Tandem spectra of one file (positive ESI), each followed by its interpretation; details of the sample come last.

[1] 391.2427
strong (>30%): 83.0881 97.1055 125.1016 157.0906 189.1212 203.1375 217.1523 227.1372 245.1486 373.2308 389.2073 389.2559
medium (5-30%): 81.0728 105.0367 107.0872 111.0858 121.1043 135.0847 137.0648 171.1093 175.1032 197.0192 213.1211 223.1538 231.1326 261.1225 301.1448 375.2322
Neutral losses: H2O to 373.2308. Ion formula probably C21H36NaO5+. This ion alone may not settle the call. Retention time: 4.4 min.

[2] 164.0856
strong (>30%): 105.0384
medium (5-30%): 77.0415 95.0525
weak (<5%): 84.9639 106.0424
Tentative formulas, best first: C5H14N3OS+ 0.34. Retention time: 4.4 min.

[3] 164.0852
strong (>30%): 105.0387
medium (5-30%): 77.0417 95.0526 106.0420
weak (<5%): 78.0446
Tentative formulas, best first: C5H14N3OS+ 0.43. Retention time: 4.5 min.

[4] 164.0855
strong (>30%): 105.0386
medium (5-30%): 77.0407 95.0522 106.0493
Tentative formulas, best first: C5H14N3OS+ 0.12. Retention time: 4.4 min.

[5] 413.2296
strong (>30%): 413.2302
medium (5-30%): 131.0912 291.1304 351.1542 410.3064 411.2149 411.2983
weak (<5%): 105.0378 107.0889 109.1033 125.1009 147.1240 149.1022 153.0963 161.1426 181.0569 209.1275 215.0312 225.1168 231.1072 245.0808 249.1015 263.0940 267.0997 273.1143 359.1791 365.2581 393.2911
By mass alone: 147.1240 C5H15N4O+, 109.1033 C8H13+. Retention time: 4.4 min.

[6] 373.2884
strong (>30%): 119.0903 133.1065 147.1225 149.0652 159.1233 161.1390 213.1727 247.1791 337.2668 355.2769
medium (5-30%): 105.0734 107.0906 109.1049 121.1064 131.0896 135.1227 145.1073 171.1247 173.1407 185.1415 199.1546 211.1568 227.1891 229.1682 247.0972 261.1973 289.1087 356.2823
Neutral losses: H2O to 355.2769, 2 H2O to 337.2668. Retention time: 4.2 min.

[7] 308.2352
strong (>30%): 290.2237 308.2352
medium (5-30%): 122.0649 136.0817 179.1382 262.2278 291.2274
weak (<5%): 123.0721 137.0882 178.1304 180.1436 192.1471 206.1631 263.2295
Neutral losses: H2O to 290.2237, CH2O2 to 262.2278. Tentative formulas, best first: C17H30N3O2+ 0.22. Retention time: 4.2 min.

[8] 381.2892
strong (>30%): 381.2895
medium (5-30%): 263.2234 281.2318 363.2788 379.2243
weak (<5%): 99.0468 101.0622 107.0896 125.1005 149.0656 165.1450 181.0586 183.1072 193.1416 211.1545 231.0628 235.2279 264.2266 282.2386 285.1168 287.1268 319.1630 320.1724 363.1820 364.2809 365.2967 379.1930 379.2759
Neutral losses: H2O to 363.2788, C6H10O4 to 235.2279. Retention time: 4.3 min.

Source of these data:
Species: Homo sapiens
MS platform: impact
Study design: Fecal metabolomics of children and adolescents with type 1 diabetes compared with healthy controls. Stool extracts were analysed by untargeted LC-MS/MS, with solvent, resuspension and no-injection blanks and standard mixes as controls.
Material: feces
Clinical group: healthy
Extract: methanol-water (1:1)
Method: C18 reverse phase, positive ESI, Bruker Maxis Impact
Project: SEED Grants - - Fecal
